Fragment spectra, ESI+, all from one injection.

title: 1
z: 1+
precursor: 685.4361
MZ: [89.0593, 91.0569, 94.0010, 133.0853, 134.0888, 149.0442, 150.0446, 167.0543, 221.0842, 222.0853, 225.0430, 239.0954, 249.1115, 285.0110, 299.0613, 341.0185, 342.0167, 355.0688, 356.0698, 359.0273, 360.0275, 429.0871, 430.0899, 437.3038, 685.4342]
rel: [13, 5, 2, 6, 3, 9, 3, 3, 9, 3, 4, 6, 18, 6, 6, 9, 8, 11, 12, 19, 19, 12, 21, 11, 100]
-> Reads as siloxane background ion. Retention time: 11.8 min.

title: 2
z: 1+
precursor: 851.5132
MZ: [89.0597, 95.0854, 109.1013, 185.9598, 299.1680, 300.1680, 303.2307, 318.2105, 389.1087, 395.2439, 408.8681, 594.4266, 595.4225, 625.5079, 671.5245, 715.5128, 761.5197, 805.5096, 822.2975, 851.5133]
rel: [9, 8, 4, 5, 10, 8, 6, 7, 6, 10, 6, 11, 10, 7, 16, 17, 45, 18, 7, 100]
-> Low-mass fragments fit 109.1013 C8H13+, 95.0854 C7H11+, 89.0597 C4H9O2+. Often a marker: 89.0597 (polyethylene glycol unit); isomers are possible. Retention time: 11.7 min.

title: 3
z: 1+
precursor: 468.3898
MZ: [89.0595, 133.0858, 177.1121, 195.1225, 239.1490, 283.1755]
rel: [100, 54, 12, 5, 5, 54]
annotation: [null, null, null, "C8H19O5+", "C10H23O6+", "C12H27O7+"]
-> Ion C24H54NO7+, likely [M+NH4]+ of C24H50O7; structure open. Likely class: Organooxygen compounds. Retention time: 11.9 min.
Ranked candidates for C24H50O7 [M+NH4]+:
0.38 Hexaethylene glycol monododecyl ether, CCCCCCCCCCCCOCCOCCOCCOCCOCCOCCO
0.05 CCCCCCCCCCC(C)OCCOCCOCCOCCOCCOCCO (in silico)
0.57 other

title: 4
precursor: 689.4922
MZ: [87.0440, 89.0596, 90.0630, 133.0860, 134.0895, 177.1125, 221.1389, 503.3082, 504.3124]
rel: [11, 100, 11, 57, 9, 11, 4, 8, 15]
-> Low-mass fragments fit 133.0860 C6H13O3+, 89.0596 C4H9O2+, 87.0440 C4H7O2+. Often a marker: 133.0860 (polyethylene glycol unit), 89.0596 (polyethylene glycol unit); isomers are possible. Retention time: 11.8 min.

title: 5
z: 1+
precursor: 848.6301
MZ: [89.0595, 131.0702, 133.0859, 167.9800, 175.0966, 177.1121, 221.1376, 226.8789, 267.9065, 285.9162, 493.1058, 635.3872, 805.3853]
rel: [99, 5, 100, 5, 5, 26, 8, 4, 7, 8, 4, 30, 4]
annotation: ["C4H9O2+", "C6H11O3+", "C6H13O3+", null, "C8H15O4+", "C8H17O4+", "C10H21O5+", null, null, null, null, "C28H59O15+", null]
-> Tentative composition C42H90NO15+. Retention time: 11.9 min.
Ranked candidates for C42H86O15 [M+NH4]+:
0.46 CCCCCCCCCCCCCCOCCOCCOCCOCCOCCOCCOCCOCCOCCOCCOCCOCCOCCOCCO
0.54 other

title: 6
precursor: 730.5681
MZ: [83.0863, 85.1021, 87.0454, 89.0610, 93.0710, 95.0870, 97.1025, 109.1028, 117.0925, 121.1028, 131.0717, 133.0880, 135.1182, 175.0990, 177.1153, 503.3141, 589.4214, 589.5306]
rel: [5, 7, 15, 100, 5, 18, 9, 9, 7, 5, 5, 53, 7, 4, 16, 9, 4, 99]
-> Tentative composition C37H80NO12+. A better scan would help confirm this. Retention time: 11.7 min.

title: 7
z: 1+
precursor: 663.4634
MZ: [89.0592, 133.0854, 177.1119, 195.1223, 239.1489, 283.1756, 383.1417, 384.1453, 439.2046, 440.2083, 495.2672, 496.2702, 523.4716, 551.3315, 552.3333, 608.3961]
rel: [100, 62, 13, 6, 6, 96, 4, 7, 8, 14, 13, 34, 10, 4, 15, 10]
annotation: ["C4H9O2+", "C6H13O3+", "C8H17O4+", "C8H19O5+", "C10H23O6+", "C12H27O7+", null, null, null, null, null, null, "C31H64NaO4+", null, null, null]
-> Tentative composition C33H68NaO11+. This ion alone may not settle the call. Retention time: 11.8 min.

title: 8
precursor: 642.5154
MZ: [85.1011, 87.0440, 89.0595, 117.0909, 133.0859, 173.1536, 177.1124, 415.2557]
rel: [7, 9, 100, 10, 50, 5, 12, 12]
annotation: ["C6H13+", "C4H7O2+", "C4H9O2+", "C6H13O2+", "C6H13O3+", "C10H21O2+", "C8H17O4+", "C18H39O10+"]
-> [M+NH4]+ of C33H68O10; a weak lead is CCCCCCCCCCCCCCCOCCOCCOCCOCCOCCOCCOCCOCCOCCO or something close to it. Likely class: Organooxygen compounds. Retention time: 11.8 min.
Ranked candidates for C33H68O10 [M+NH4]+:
0.50 CCCCCCCCCCCCCCCOCCOCCOCCOCCOCCOCCOCCOCCOCCO
0.50 other

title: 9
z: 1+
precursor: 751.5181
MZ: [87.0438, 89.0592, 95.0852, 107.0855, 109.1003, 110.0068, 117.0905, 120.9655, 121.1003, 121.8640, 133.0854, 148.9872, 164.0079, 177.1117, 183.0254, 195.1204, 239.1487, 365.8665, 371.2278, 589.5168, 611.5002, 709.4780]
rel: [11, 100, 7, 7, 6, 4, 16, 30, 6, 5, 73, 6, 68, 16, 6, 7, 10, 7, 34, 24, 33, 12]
annotation: ["C4H7O2+", "C4H9O2+", "C7H11+", "C8H11+", "C8H13+", null, "C6H13O2+", null, "C9H13+", null, "C6H13O3+", null, null, "C8H17O4+", null, null, "C10H23O6+", null, "C16H35O9+", null, null, null]
-> Tentative composition C37H76NaO13+. This ion alone may not settle the call. Retention time: 11.8 min.

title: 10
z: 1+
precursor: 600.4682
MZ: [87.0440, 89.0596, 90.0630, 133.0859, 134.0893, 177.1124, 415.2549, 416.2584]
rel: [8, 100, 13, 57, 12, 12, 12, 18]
annotation: ["C4H7O2+", "C4H9O2+", null, "C6H13O3+", null, "C8H17O4+", "C18H39O10+", null]
-> Likely Polidocanol, CCCCCCCCCCCCOCCOCCOCCOCCOCCOCCOCCOCCOCCO or a close isomer (C30H62O10, [M+NH4]+). Likely class: Organooxygen compounds. Retention time: 11.9 min.
Ranked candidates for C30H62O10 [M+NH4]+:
0.84 Polidocanol, CCCCCCCCCCCCOCCOCCOCCOCCOCCOCCOCCOCCOCCO
0.16 other

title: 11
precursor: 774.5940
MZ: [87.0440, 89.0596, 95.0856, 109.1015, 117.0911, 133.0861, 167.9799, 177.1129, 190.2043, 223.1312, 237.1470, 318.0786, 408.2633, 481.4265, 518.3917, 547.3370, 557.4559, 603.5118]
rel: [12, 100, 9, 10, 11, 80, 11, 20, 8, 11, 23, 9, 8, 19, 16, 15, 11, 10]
annotation: ["C4H7O2+", "C4H9O2+", "C7H11+", "C8H13+", "C6H13O2+", "C6H13O3+", null, "C8H17O4+", null, null, null, null, null, null, null, null, null, null]
-> Ion C39H84NO13+, likely [M+NH4]+ of C39H80O13; structure open. Retention time: 11.7 min.
Ranked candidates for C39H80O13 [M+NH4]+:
0.26 CCCCCCCCCCCCCCCOCCOCCOCCOCCOCCOCCOCCOCCOCCOCCOCCOCCO
0.74 other

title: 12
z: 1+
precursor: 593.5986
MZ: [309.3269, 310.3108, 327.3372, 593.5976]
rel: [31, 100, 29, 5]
annotation: ["C20H41N2+", "C20H40NO+", "C20H43N2O+", "precursor"]
-> Likely CCCCCCCCCCCCCCCCCC(=O)NCCNC(=O)CCCCCCCCCCCCCCCCC or a close isomer (C38H76N2O2, [M+H]+). Likely class: Fatty Acyls. Retention time: 11.8 min.
Ranked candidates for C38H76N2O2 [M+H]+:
0.74 CCCCCCCCCCCCCCCCCC(=O)NCCNC(=O)CCCCCCCCCCCCCCCCC
0.26 other

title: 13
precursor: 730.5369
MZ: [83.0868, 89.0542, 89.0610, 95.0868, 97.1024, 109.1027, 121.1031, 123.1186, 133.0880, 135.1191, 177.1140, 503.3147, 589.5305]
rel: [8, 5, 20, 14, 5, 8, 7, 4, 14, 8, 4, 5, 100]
annotation: [null, null, null, null, null, null, null, null, null, null, null, "C26H48O7P+", "C35H74O4P+"]
-> Tentative composition C40H77NO8P+. Retention time: 11.9 min.

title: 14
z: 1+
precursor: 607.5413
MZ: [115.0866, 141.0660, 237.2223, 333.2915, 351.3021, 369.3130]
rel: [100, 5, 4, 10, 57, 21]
annotation: ["C5H11N2O+", "C6H9N2O2+", "C16H29O+", "C21H37N2O+", "C21H39N2O2+", null]
-> Ion C37H71N2O4+, likely [M+H]+ of C37H70N2O4; structure open. Likely class: Carboxylic acids and derivatives. Retention time: 11.7 min.
Ranked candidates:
0.11 CCCCCCCCCCCCCCCC(=O)OC(CCCCCCCCCCCCC)CC(=O)NC1CCCNC1=O as [M+H]+ (in silico)
0.04 CCCCCCCCCCCCCCCC(=O)OC(CCCCCCCCCCCCC)CC(=O)NC(CCCN)C(=O)O as [M+H-H2O]+
0.85 other

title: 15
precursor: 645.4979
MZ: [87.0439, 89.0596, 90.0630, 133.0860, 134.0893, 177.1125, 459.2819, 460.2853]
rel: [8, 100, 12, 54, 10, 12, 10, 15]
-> Ion C32H70NO11+, likely [M+NH4]+ of C32H66O11; structure open. Likely class: Organooxygen compounds. What was isolated is the M+1 isotope of that ion. Retention time: 11.9 min.

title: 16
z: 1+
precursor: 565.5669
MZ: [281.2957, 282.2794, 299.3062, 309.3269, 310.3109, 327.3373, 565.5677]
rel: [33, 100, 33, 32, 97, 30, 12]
annotation: ["C18H37N2+", "C18H36NO+", "C18H39N2O+", "C20H41N2+", "C20H40NO+", "C20H43N2O+", "precursor"]
-> Likely N-[2-(hexadecanoylamino)ethyl]octadecanamide, CCCCCCCCCCCCCCCCCC(=O)NCCNC(=O)CCCCCCCCCCCCCCC or a close isomer (C36H72N2O2, [M+H]+). Likely class: Fatty Acyls. Retention time: 11.9 min.
Ranked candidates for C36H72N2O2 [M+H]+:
0.73 N-[2-(hexadecanoylamino)ethyl]octadecanamide, CCCCCCCCCCCCCCCCCC(=O)NCCNC(=O)CCCCCCCCCCCCCCC
0.27 other

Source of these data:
Sample origin: Burkholderia
Instrument: Orbitrap ID-X
Study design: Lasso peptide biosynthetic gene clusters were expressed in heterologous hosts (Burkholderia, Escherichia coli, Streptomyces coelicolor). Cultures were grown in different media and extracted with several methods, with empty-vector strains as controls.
Run details: method: Orbitrap ID-X LC-MS/MS; extract: butanol; medium: M20
Study: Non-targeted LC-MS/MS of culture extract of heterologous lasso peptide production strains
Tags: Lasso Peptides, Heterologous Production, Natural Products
